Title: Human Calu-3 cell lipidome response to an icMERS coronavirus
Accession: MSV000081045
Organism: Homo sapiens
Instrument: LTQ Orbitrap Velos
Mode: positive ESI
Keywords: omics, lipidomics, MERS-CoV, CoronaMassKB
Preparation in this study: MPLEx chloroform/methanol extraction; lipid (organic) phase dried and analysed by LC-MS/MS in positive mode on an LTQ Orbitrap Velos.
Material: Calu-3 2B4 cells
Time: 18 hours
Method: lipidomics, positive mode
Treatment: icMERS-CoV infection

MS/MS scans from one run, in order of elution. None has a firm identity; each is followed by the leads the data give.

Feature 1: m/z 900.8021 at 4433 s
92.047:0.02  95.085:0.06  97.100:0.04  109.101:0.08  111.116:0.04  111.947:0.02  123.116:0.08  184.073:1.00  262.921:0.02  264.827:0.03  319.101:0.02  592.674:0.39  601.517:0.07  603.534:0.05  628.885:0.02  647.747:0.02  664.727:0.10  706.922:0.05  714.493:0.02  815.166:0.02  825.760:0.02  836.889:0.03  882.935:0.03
Small ions: 123.116 C9H15+, 109.101 C8H13+, 95.085 C7H11+.

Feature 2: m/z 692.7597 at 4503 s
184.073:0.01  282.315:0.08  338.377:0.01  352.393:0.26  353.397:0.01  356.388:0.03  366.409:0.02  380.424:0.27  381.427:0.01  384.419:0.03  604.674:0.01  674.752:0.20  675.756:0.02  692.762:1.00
Likely inorganic or metal-containing ion. This scan alone may not settle the call. (p = 0.78)

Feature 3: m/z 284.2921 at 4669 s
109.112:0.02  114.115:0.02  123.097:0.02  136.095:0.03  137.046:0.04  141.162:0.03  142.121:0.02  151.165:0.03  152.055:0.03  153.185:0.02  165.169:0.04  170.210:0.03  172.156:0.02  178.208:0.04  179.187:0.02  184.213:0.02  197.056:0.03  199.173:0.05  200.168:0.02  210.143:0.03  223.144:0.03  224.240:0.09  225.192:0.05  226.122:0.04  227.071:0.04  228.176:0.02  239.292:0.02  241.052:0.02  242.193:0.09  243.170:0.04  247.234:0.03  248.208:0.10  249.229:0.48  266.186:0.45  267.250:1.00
Best ion formula, uncertain: C18H38NO+. Much of the strong signal is not assigned to this ion.

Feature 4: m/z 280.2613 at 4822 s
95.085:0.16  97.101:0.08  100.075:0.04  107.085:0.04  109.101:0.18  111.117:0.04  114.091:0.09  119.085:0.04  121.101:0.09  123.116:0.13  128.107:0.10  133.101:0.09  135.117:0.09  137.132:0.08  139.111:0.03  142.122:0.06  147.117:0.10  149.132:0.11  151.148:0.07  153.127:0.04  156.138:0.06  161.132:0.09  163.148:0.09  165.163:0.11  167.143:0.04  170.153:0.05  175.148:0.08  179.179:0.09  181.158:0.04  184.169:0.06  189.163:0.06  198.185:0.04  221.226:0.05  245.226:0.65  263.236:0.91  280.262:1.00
Likely the lipid FA 18:2 amide (C18H33NO, [M+H]+). (p = 0.74).
Assigned peaks: 95.085 C7H11+ (loss of C11H23NO); 97.101 C7H13+ (loss of C11H21NO); 100.075 C5H10NO+ (loss of C13H24); 107.085 C8H11+ (loss of C10H23NO); 109.101 C8H13+ (loss of C10H21NO); 111.117 C8H15+ (loss of C10H19NO); 114.091 C6H12NO+ (loss of C12H22); 119.085 C9H11+ (loss of C9H23NO); 121.101 C9H13+ (loss of C9H21NO); 123.116 C9H15+ (loss of C9H19NO); 128.107 C7H14NO+ (loss of C11H20); 133.101 C10H13+ (loss of C8H21NO); 135.117 C10H15+ (loss of C8H19NO); 137.132 C10H17+ (loss of C8H17NO); 142.122 C8H16NO+ (loss of C10H18); 147.117 C11H15+ (loss of C7H19NO); 149.132 C11H17+ (loss of C7H17NO); 151.148 C11H19+ (loss of C7H15NO); 153.127 C10H17O+ (loss of C8H17N); 156.138 C9H18NO+ (loss of C9H16); 163.148 C12H19+ (loss of C6H15NO); 165.163 C12H21+ (loss of C6H13NO); 167.143 C11H19O+ (loss of C7H15N); 170.153 C10H20NO+ (loss of C8H14); 179.179 C13H23+ (loss of C5H11NO); 184.169 C11H22NO+ (loss of C7H12); 198.185 C12H24NO+ (loss of C6H10); 221.226 C16H29+ (loss of C2H5NO); 245.226 C18H29+ (loss of H2O + NH3); 263.236 C18H31O+ (loss of NH3); 280.262 C18H34NO+ precursor

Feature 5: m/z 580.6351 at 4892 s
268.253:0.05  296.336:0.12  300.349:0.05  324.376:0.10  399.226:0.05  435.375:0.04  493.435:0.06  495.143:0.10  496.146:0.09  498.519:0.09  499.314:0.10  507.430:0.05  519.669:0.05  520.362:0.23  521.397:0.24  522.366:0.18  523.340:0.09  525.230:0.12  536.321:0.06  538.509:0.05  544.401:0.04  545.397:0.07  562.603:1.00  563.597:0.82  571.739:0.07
Best ion formula, uncertain: C39H82NO+.

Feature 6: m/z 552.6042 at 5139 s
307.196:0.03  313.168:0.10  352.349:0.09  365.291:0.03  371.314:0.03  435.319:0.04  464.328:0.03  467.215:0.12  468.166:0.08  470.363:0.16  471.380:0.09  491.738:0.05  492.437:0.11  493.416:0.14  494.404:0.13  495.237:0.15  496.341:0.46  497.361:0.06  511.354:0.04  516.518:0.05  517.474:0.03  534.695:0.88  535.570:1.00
Best ion formula, uncertain: C37H78NO+.

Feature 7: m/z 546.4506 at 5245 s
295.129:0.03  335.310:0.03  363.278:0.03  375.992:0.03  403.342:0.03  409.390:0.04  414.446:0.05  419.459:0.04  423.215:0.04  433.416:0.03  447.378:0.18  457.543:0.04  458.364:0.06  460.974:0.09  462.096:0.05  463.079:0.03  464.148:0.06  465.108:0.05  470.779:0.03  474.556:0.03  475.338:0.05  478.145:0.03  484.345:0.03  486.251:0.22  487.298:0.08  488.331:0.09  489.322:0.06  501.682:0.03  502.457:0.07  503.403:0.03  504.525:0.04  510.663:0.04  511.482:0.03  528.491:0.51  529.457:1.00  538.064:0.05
Best ion formula, uncertain: C34H60NO4+. This scan alone may not settle the call. Much of the strong signal is not assigned to this ion.
